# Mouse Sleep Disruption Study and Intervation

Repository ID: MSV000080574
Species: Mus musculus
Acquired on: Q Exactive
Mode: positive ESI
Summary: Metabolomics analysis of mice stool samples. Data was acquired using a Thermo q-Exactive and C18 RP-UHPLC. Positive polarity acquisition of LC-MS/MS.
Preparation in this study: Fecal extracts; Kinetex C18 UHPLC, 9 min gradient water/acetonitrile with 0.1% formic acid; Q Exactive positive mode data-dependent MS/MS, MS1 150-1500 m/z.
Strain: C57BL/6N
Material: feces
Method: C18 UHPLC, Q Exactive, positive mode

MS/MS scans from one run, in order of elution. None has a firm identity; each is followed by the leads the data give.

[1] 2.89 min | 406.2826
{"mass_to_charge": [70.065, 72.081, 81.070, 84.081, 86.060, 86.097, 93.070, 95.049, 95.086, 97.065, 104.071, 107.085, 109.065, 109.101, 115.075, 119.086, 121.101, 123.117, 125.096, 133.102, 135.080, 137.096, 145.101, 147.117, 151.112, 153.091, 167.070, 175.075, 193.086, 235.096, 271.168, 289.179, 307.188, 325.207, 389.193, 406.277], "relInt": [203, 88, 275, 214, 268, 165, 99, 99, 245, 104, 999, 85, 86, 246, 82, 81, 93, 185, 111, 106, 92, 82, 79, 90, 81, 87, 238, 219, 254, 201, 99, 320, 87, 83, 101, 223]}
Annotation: By mass alone: 147.117 C11H15+, 145.101 C11H13+, 133.102 C10H13+, 123.117 C9H15+, 119.086 C9H11+, 109.101 C8H13+, 107.085 C8H11+, 104.071 C4H10NO2+, 97.065 C6H9O+, 95.086 C7H11+, 93.070 C7H9+, 86.097 C5H12N+, 86.060 C4H8NO+, 84.081 C5H10N+, 81.070 C6H9+, 72.081 C4H10N+, 70.065 C4H8N+.

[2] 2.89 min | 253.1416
{"mass_to_charge": [55.055, 56.965, 57.070, 67.054, 69.070, 79.054, 81.033, 81.070, 83.085, 91.054, 93.070, 95.048, 95.085, 97.065, 104.107, 105.069, 107.085, 109.065, 109.101, 119.085, 121.101, 123.081, 125.096, 131.086, 133.101, 147.117, 171.117, 189.111, 189.127, 207.138, 217.122, 234.154, 235.132, 235.169, 236.135, 253.141], "relInt": [38, 30, 36, 43, 38, 39, 38, 135, 36, 39, 111, 34, 124, 40, 208, 30, 98, 78, 48, 76, 41, 35, 37, 30, 89, 35, 30, 29, 33, 39, 48, 30, 95, 140, 31, 999], "ann": ["C4H7+ (loss of C8H15NaO4)", "", "C4H9+ (loss of C8H13NaO4)", "C5H7+ (loss of C7H15NaO4)", "C5H9+ (loss of C7H13NaO4)", "C6H7+ (loss of C6H15NaO4)", "C5H5O+ (loss of C7H17NaO3)", "C6H9+ (loss of C6H13NaO4)", "C6H11+ (loss of C6H11NaO4)", "C7H7+ (loss of C5H15NaO4)", "C7H9+ (loss of C5H13NaO4)", "C6H7O+ (loss of C6H15NaO3)", "C7H11+ (loss of C5H11NaO4)", "C6H9O+ (loss of C6H13NaO3)", "", "C8H9+ (loss of C4H13NaO4)", "C8H11+ (loss of C4H11NaO4)", "C7H9O+ (loss of C5H13NaO3)", "C8H13+ (loss of C4H9NaO4)", "C9H11+ (loss of C3H11NaO4)", "", "C8H11O+ (loss of C4H11NaO3)", "C8H13O+ (loss of C4H9NaO3)", "C10H11+ (loss of C2H11NaO4)", "C10H13+ (loss of C2H9NaO4)", "C11H15+ (loss of CH7NaO4)", "", "C9H17O4+ (loss of C3H5Na)", "", "", "", "", "", "", "", "precursor"]}
Annotation: Best ion formula, uncertain: C12H22NaO4+. This spectrum alone may not be enough to confirm it. Estimated probability 0.69.

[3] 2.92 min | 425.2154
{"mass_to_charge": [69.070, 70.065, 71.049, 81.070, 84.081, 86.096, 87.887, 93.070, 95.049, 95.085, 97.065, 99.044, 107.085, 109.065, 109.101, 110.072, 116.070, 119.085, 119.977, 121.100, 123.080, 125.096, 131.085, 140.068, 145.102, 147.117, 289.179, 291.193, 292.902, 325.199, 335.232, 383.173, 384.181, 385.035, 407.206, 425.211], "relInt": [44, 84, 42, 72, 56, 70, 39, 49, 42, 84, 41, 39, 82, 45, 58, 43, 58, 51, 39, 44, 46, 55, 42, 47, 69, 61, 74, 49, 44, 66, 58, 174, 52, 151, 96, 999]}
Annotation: Neutral losses: H2O to 407.206. By mass alone: 147.117 C11H15+, 145.102 C11H13+, 131.085 C10H11+, 119.085 C9H11+, 116.070 C5H10NO2+, 109.101 C8H13+, 109.065 C7H9O+, 107.085 C8H11+, 95.085 C7H11+, 95.049 C6H7O+, 93.070 C7H9+, 86.096 C5H12N+, 84.081 C5H10N+, 81.070 C6H9+, 70.065 C4H8N+, 69.070 C5H9+.

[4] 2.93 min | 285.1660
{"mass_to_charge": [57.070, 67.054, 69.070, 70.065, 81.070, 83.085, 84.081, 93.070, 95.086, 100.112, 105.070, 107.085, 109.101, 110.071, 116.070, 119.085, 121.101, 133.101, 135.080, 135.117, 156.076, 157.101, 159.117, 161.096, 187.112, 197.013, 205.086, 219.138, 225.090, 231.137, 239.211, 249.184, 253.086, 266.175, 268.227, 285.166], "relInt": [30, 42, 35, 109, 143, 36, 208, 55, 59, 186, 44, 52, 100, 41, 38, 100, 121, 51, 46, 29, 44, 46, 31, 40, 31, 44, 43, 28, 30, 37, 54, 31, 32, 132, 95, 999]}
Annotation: By mass alone: 159.117 C12H15+, 157.101 C12H13+, 156.076 C6H10N3O2+, 135.117 C10H15+, 133.101 C10H13+, 119.085 C9H11+, 109.101 C8H13+, 107.085 C8H11+, 105.070 C8H9+, 95.086 C7H11+, 93.070 C7H9+, 84.081 C5H10N+, 83.085 C6H11+, 81.070 C6H9+, 70.065 C4H8N+, 69.070 C5H9+, 67.054 C5H7+, 57.070 C4H9+.

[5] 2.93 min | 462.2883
{"mass_to_charge": [56.050, 97.101, 102.055, 104.053, 125.096, 133.032, 150.058, 151.062, 189.112], "relInt": [101, 42, 49, 395, 58, 398, 999, 49, 36], "ann": ["C3H6N+", "C7H13+", "C4H8NO2+", "C4H10NS+", "C8H13O+", "C5H9O2S+", "C5H12NO2S+", "", ""]}
Annotation: Best ion formula, uncertain: C23H44NO6S+. Estimated probability 0.72.

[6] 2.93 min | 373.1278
{"mass_to_charge": [137.060, 138.063, 191.070, 203.070, 219.065, 220.068, 285.111, 295.095, 309.111, 327.122, 328.125, 337.106, 355.117, 356.121, 373.128], "relInt": [999, 83, 110, 61, 440, 57, 58, 40, 53, 385, 88, 122, 328, 83, 57], "ann": ["C8H9O2+", "", "C11H11O3+ (loss of C9H10O4)", "C12H11O3+ (loss of C8H10O4)", "C12H11O4+ (loss of C8H10O3)", "", "C17H17O4+ (loss of C3H4O3)", "", "C19H17O4+ (loss of CH2O2 + H2O)", "C19H19O5+ (loss of CH2O2)", "", "C20H17O5+ (loss of 2 H2O)", "C20H19O6+ (loss of H2O)", "", "precursor"]}
Annotation: C20H21O7+; most likely C20H20O7 as [M+H]+. No structure assigned. Estimated probability 0.86.

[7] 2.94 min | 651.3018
{"mass_to_charge": [70.065, 84.046, 86.097, 124.076, 140.070, 148.076, 166.086, 174.055, 204.066, 213.974, 230.994, 261.125, 289.155, 297.122, 307.161, 309.122, 313.118, 337.117, 338.127, 339.133, 369.145, 371.159, 385.139, 460.188, 478.196, 479.204, 496.206, 510.222, 619.276, 620.276], "relInt": [101, 63, 125, 112, 566, 103, 999, 296, 100, 64, 69, 84, 80, 350, 93, 111, 154, 990, 440, 707, 87, 264, 311, 126, 613, 104, 70, 86, 286, 76], "ann": ["C4H8N+", "", "C5H12N+", "C7H10NO+", "C7H10NO2+", "C9H10NO+", "C9H12NO2+", "C10H8NO2+", "C11H10NO3+", "", "", "", "C16H21N2O3+", "C17H17N2O3+", "C11H23N4O6+", "C18H17N2O3+", "C17H17N2O4+", "C19H17N2O4+", "", "C19H19N2O4+", "C20H21N2O5+", "C20H23N2O5+", "C20H21N2O6+", "", "C26H28N3O6+ (loss of C8H15NO3)", "", "C26H30N3O7+ (loss of C8H13NO2)", "C27H32N3O7+ (loss of C7H11NO2)", "C33H39N4O8+ (loss of CH4O)", ""]}
Annotation: C34H43N4O9+; most likely C34H42N4O9 as [M+H]+. No structure assigned. Estimated probability 0.87.

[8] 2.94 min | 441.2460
{"mass_to_charge": [52.931, 69.070, 70.065, 72.081, 73.029, 81.070, 83.049, 84.081, 85.028, 86.097, 93.070, 95.086, 97.029, 109.101, 110.072, 114.091, 116.070, 118.086, 119.085, 120.081, 121.065, 133.101, 140.069, 145.029, 145.050, 155.195, 177.055, 178.057, 216.039, 265.155, 316.103, 423.238, 441.246], "relInt": [11, 28, 32, 31, 21, 26, 17, 68, 38, 26, 19, 24, 22, 18, 24, 21, 32, 36, 23, 16, 19, 21, 23, 40, 17, 16, 206, 22, 25, 66, 18, 27, 999], "ann": ["", "C5H9+", "C4H8N+", "C4H10N+", "C3H5O2+", "C6H9+", "C5H7O+", "C5H10N+", "C4H5O2+", "C5H12N+", "C7H9+", "C7H11+", "C5H5O2+", "C8H13+", "C5H8N3+", "C6H12NO+", "C5H10NO2+", "C5H12NO2+", "C9H11+", "C8H10N+", "C8H9O+", "C10H13+", "C5H8N4O+•", "C9H5O2+", "", "", "C10H9O3+", "", "C10H6N3O3+", "C14H21N2O3+ (loss of C10H12N2O)", "", "C24H31N4O3+ (loss of H2O)", "precursor"]}
Annotation: Best ion formula, uncertain: C24H33N4O4+. A better scan would help confirm this. Estimated probability 0.50.

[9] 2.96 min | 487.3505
{"mass_to_charge": [60.056, 69.070, 70.065, 71.086, 72.081, 81.070, 83.086, 84.081, 86.096, 97.101, 99.080, 107.086, 109.101, 111.081, 112.087, 115.086, 116.070, 125.096, 130.097, 133.097, 135.117, 140.068, 147.117, 158.092, 175.119, 176.121, 177.055, 189.112, 265.155, 294.243, 295.247, 355.261, 442.328, 469.344, 470.327, 487.349], "relInt": [193, 16, 216, 24, 30, 24, 25, 60, 65, 24, 57, 29, 19, 21, 50, 94, 357, 58, 65, 88, 19, 204, 20, 120, 346, 25, 74, 27, 17, 76, 20, 17, 27, 20, 17, 999], "ann": ["", "C5H9+", "C4H8N+", "C5H11+", "C4H10N+", "C6H9+", "C6H11+", "C5H10N+", "C5H12N+", "C7H13+", "C6H11O+", "C8H11+", "C8H13+", "C7H11O+", "", "C5H11N2O+", "C5H10NO2+", "C8H13O+", "", "C5H13N2O2+", "C10H15+", "C5H11NNaO2+", "C11H15+", "", "", "", "C10H9O3+", "C9H17O4+", "", "C18H32NO2+ (loss of C9H16NNaO2)", "", "", "C26H45NNaO3+ (loss of CH3NO)", "", "", "precursor"]}
Annotation: [M+Na]+ of C27H48N2O4; a weak lead is 1,3-diaminopropane-CA, CC(CCC(=O)NCCCN)C1CCC2C3C(O)CC4CC(O)CCC4(C)C3CC(O)C12C or something close to it. Another ion of the same compound would help confirm this. Estimated probability 0.68.

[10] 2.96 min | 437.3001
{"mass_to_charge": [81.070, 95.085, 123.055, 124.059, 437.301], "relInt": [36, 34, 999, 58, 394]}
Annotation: Formula candidates: C24H41N2O5+ (92% of fragment height).

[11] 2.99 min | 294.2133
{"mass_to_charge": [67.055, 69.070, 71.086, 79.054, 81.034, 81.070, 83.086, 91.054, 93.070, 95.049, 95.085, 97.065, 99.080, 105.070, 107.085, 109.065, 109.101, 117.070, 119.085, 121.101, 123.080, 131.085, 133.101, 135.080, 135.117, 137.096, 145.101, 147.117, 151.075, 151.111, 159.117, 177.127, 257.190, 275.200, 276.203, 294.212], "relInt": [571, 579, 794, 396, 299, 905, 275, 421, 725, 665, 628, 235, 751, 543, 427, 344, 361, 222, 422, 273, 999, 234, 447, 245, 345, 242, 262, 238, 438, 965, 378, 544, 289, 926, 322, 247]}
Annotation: Best ion formula, uncertain: C18H29O3+. The selected precursor is its M+1 isotope peak. Estimated probability 0.79.

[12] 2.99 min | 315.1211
{"mass_to_charge": [84.081, 105.033, 107.049, 108.052, 121.065, 123.044, 133.065, 145.064, 149.060, 150.063, 161.060, 161.132, 279.100, 297.112, 315.121], "relInt": [55, 44, 414, 36, 46, 147, 117, 40, 999, 103, 65, 32, 107, 60, 48], "ann": ["", "C7H5O+", "C7H7O+", "", "C8H9O+ (loss of C10H10O4)", "C7H7O2+ (loss of C11H12O3)", "C9H9O+ (loss of C9H10O4)", "C10H9O+ (loss of C8H10O4)", "C9H9O2+ (loss of C9H10O3)", "", "C10H9O2+ (loss of C8H10O3)", "", "C18H15O3+ (loss of 2 H2O)", "C18H17O4+ (loss of H2O)", "precursor"]}
Annotation: C18H19O5+; most likely C18H18O5 as [M+H]+. No structure assigned. Class: Furanoid lignans. Estimated probability 0.98.
Chance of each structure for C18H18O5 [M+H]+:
  23% 4-Hydroxyenterolactone, O=C1OCC(Cc2cccc(O)c2)C1Cc1ccc(O)c(O)c1
  20% 4'-Hydroxyenterolactone, O=C1OCC(Cc2ccc(O)c(O)c2)C1Cc1cccc(O)c1
  6% 5-Hydroxyenterolactone, O=C1OCC(Cc2cccc(O)c2)C1Cc1cc(O)cc(O)c1
  5% 2'-Hydroxyenterolactone, O=C1OCC(Cc2cccc(O)c2O)C1Cc1cccc(O)c1
  46% none of these

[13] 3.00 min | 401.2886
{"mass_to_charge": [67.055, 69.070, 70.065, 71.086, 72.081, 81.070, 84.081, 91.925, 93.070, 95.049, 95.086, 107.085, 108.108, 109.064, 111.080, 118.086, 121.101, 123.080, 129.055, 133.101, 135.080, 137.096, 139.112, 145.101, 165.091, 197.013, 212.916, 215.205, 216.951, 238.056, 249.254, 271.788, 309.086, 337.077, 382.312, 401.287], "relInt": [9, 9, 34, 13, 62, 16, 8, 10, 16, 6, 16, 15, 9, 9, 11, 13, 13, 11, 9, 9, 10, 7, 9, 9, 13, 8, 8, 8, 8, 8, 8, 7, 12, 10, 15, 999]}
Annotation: By mass alone: 145.101 C11H13+, 139.112 C9H15O+, 133.101 C10H13+, 118.086 C5H12NO2+, 107.085 C8H11+, 95.086 C7H11+, 95.049 C6H7O+, 93.070 C7H9+, 84.081 C5H10N+, 81.070 C6H9+, 72.081 C4H10N+, 71.086 C5H11+, 70.065 C4H8N+, 69.070 C5H9+, 67.055 C5H7+.

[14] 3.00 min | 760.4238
{"mass_to_charge": [56.904, 70.065, 72.081, 86.096, 120.080, 186.106, 187.107, 215.103, 219.149, 247.144, 293.232, 317.149, 362.172, 363.176, 367.211, 369.222, 370.225, 371.241, 413.121, 434.682, 461.238, 475.382], "relInt": [44, 215, 200, 253, 999, 59, 926, 555, 202, 71, 56, 97, 445, 58, 71, 280, 63, 106, 60, 54, 328, 66], "ann": ["", "C4H8N+", "C4H10N+", "C5H12N+", "C8H10N+", "", "C8H15N2O3+", "", "C13H19N2O+", "C14H19N2O2+", "", "", "", "", "", "", "", "", "", "", "", ""]}
Annotation: C37H58N7O10+; most likely C37H57N7O10 as [M+H]+. No structure assigned. A better scan would help confirm this. Estimated probability 0.90.

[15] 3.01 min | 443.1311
{"mass_to_charge": [72.081, 118.086, 145.028, 177.055, 178.058, 189.052, 233.042, 248.065, 249.070, 250.144, 267.170, 443.131], "relInt": [42, 129, 84, 357, 45, 95, 59, 999, 175, 40, 112, 408], "ann": ["", "", "C9H5O2+", "C10H9O3+", "", "C9H10NaO3+", "C10H10NaO5+", "C11H13NaO5+•", "", "", "", "precursor"]}
Annotation: C21H24NaO9+; most likely C21H24O9 as [M+Na]+. No structure assigned. Class: Cinnamic acids and derivatives. A better scan would help confirm this. Estimated probability 0.90.
